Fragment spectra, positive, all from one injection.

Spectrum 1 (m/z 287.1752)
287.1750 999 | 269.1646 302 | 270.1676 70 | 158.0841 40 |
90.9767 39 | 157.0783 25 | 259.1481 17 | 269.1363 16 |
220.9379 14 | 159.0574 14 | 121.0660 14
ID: Best ion formula, uncertain: C17H23N2O2+. Confidence 0.51. Eluted at 178 s.

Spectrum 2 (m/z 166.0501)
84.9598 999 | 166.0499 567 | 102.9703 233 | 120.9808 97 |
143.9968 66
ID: Reads as calcium adduct ion (CaC2H12N3O3+). Confidence 0.59. Eluted at 182 s.

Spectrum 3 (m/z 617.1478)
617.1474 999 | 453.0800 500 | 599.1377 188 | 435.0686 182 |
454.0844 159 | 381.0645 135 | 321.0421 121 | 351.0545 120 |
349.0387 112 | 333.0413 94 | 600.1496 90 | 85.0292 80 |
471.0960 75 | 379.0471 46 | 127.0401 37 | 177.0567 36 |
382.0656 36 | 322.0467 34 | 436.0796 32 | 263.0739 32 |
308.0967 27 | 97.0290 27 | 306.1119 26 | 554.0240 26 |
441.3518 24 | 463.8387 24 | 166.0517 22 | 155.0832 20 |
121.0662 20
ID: Likely 2''-O-rhamnosylisoorietin, CC1OC(OC2C(c3c(O)cc4oc(-c5ccc(O)c(O)c5)cc(=O)c4c3O)OC(CO)C(O)C2O)C(O)C(O)C1O or a close isomer (C27H30O15, [M+Na]+). Confidence 0.81. Eluted at 171 s.
Candidates for C27H30O15 [M+Na]+, with the chance of each: 2''-O-rhamnosylisoorietin, CC1OC(OC2C(c3c(O)cc4oc(-c5ccc(O)c(O)c5)cc(=O)c4c3O)OC(CO)C(O)C2O)C(O)C(O)C1O 31% | Orientin 2''-O-rhamnoside, CC1OC(OC2C(c3c(O)cc(O)c4c(=O)cc(-c5ccc(O)c(O)c5)oc34)OC(CO)C(O)C2O)C(O)C(O)C1O 4% | none of these 65%

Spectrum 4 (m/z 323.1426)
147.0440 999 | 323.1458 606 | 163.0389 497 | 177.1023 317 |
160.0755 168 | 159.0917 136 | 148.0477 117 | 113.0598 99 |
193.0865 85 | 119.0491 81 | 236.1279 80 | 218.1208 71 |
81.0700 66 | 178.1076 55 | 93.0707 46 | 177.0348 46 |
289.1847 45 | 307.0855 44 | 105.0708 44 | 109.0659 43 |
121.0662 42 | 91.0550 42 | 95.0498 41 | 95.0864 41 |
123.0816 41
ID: Formula candidates: C16H23N2O3S+, score 0.35. By mass alone: 159.0917 C10H11N2+, 81.0700 C6H9+. Eluted at 181 s.

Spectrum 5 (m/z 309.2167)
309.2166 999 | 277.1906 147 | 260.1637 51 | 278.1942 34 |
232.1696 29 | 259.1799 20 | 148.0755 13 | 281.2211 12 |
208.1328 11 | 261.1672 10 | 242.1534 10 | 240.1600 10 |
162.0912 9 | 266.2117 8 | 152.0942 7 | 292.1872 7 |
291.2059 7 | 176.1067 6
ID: Best ion formula, uncertain: C17H29N2O3+. This scan alone may not settle the call. Confidence 0.70. Eluted at 186 s.

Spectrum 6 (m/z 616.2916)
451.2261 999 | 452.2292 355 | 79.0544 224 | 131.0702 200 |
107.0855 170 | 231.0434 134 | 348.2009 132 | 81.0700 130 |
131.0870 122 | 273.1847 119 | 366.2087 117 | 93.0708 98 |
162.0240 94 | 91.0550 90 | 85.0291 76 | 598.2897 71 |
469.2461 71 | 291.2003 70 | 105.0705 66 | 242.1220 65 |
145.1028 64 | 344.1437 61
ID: By mass alone: 107.0855 C8H11+, 81.0700 C6H9+, 79.0544 C6H7+. Eluted at 187 s.

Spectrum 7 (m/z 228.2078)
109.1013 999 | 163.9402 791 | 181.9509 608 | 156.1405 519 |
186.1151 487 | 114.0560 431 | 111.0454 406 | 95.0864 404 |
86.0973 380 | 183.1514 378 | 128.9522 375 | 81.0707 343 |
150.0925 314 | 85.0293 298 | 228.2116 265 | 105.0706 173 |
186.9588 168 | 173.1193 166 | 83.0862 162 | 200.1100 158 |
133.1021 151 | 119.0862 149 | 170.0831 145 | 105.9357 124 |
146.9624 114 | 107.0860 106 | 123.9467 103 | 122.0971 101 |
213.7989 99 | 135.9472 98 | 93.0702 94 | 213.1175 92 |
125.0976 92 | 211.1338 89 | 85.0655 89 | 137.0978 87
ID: Best ion formula, uncertain: C12H26N3O+. This scan alone may not settle the call. Eluted at 177 s.

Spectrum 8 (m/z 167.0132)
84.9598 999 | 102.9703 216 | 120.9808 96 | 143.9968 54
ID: Likely inorganic or metal-containing ion. Confidence 0.80. Eluted at 181 s.

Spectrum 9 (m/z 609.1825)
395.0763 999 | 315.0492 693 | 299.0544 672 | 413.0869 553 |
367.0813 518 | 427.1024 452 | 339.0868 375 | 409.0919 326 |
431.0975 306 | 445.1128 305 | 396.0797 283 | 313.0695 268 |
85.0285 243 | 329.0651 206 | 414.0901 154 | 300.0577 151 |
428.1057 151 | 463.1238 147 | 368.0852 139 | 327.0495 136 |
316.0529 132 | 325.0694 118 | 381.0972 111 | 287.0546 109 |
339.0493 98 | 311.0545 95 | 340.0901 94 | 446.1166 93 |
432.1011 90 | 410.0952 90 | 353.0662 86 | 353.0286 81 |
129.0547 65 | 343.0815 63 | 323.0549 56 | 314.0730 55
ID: Composition C28H33O15+; not identified further. Likely class: Flavonoids. Confidence 0.99. Eluted at 181 s.

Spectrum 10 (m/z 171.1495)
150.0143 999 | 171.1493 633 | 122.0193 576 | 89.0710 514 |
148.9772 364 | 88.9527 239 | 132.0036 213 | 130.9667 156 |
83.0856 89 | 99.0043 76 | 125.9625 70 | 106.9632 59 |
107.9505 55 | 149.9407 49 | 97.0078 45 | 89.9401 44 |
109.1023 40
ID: Best ion formula, uncertain: C9H19N2O+. This spectrum alone may not be enough to confirm it. Much of the strong signal is not assigned to this ion. Eluted at 178 s.

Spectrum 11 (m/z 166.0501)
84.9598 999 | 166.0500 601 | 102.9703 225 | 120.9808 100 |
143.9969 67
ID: Reads as calcium adduct ion (CaC2H12N3O3+). Confidence 0.59. Eluted at 175 s.

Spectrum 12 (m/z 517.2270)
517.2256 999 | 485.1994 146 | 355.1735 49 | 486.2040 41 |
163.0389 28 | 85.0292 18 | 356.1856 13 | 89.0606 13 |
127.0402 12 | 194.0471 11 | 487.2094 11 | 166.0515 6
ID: Fragments: 485.1994 C21H34NaO11+, 163.0389 C9H7O3+. C22H38NaO12+; most likely C22H38O12 as [M+Na]+. No structure assigned. Confidence 0.82. Eluted at 174 s.

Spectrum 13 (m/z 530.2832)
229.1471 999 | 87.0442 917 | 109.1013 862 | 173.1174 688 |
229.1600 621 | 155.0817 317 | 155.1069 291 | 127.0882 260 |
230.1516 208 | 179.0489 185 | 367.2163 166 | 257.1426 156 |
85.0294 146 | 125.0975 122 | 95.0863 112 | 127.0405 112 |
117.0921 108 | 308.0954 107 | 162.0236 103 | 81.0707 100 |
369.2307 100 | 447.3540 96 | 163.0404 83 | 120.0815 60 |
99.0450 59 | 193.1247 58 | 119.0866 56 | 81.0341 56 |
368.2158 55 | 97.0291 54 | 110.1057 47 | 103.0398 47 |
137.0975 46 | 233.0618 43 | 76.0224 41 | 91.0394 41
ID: By mass alone: 109.1013 C8H13+, 87.0442 C4H7O2+, 85.0294 C4H5O2+. Eluted at 169 s.

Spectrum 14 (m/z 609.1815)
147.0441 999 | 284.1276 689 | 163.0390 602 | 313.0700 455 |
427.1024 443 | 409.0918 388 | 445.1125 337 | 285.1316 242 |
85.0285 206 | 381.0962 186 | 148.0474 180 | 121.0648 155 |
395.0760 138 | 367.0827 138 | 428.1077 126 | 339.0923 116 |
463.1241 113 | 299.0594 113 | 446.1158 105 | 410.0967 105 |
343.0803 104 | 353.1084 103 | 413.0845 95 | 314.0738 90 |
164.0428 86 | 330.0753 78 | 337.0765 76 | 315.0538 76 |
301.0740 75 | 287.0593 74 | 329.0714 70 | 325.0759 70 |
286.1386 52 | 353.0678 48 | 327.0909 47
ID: Fragments: 445.1125 C22H21O10+, 427.1024 C22H19O9+, 313.0700 C17H13O6+, 163.0390 C9H7O3+, 147.0441 C9H7O2+, 85.0285 C4H5O2+. [M+H]+ of C28H32O15; a weak lead is COc1cc(-c2cc(=O)c3c(O)c(C4OC(CO)C(O)C(O)C4OC4OC(C)C(O)C(O)C4O)c(O)cc3o2)ccc1O or something close to it. Confidence 0.51. Eluted at 186 s.

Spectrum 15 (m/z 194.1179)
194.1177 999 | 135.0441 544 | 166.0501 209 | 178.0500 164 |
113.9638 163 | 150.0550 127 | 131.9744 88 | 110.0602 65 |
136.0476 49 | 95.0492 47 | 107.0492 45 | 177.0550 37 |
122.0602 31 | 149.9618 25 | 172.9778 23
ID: Peaks explained: 150.0550 C8H8NO2+, 135.0441 C8H7O2+, 110.0602 C6H8NO+, 95.0492 C6H7O+. C11H16NO2+; most likely C11H15NO2 as [M+H]+. No structure assigned. Confidence 0.73. Eluted at 179 s.

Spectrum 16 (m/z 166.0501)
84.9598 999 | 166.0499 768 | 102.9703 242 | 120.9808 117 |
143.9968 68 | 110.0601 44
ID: Reads as calcium adduct ion (CaC2H12N3O3+). Confidence 0.59. Eluted at 170 s.

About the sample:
Sample origin: Zea mays
Mass spectrometer: Q-Exactive
Preparation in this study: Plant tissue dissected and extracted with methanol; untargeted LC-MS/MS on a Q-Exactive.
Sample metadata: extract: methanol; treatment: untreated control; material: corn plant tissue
Title: Corn-Bacillus Interaction V
